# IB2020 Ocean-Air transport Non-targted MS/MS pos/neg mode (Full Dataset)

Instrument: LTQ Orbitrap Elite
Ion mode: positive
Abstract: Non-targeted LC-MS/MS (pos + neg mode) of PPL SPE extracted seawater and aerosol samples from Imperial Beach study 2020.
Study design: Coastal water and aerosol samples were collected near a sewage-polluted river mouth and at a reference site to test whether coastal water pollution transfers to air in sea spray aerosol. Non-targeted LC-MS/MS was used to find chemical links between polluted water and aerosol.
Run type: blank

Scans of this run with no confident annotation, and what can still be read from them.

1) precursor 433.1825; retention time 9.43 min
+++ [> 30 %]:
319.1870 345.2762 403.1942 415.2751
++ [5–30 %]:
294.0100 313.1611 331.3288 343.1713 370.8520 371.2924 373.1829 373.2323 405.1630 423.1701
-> Ion formula probably C21H30NaO8+. This scan alone may not settle the call.

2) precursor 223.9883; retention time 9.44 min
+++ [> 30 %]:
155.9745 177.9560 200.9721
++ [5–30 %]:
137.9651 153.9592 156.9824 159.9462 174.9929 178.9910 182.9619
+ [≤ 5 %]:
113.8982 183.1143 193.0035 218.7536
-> Reads as inorganic or metal-containing ion. (p = 0.80)

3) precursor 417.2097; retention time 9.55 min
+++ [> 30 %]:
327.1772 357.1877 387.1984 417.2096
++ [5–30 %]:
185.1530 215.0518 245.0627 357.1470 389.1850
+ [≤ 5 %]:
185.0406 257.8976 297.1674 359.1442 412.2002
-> Mass differences fit CH2O to 387.1984, C2H4O2 to 357.1877. No confident formula. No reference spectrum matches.

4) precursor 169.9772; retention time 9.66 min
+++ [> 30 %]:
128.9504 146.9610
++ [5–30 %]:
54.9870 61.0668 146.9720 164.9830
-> Reads as inorganic or metal-containing ion. (p = 0.80)

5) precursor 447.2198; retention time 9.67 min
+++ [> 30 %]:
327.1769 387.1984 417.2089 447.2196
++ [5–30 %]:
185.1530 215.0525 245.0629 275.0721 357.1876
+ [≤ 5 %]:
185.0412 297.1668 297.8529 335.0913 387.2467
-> Mass differences fit CH2O to 417.2089, C2H4O2 to 387.1984. Tentative formulas, best first: C25H35O5S+ (score 0.31, explains 76%); C19H36NaO10+ (score 0.24, explains 76%). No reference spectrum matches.

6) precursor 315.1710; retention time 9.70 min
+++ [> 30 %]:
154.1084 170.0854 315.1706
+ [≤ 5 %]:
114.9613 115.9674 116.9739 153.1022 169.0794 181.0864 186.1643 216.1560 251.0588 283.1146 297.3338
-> No confident formula. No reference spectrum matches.

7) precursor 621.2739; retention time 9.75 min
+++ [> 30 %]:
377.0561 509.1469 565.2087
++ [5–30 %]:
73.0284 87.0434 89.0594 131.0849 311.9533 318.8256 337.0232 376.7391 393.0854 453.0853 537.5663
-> Tentative formulas, best first: C26H46NaO15+ (score 0.09, explains 68%). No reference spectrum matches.

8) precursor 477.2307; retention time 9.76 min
+++ [> 30 %]:
327.1762 [C15H28NaO6+] 417.2080 [C18H34NaO9+ loss of C2H4O2] 447.2188 [C19H36NaO10+ loss of CH2O] 477.2294 [C20H38NaO11+ precursor]
++ [5–30 %]:
215.0514 [C7H12NaO6+] 245.0626 [C8H14NaO7+] 275.0736 [C9H16NaO8+] 305.0837 [C10H18NaO9+] 357.1871 [C16H30NaO7+] 387.1974 [C17H32NaO8+ loss of C3H6O3] 389.3376 417.2939
+ [≤ 5 %]:
185.1528 [C11H21O2+] 375.2492
-> Ion formula probably C20H38NaO11+. (p = 0.66)
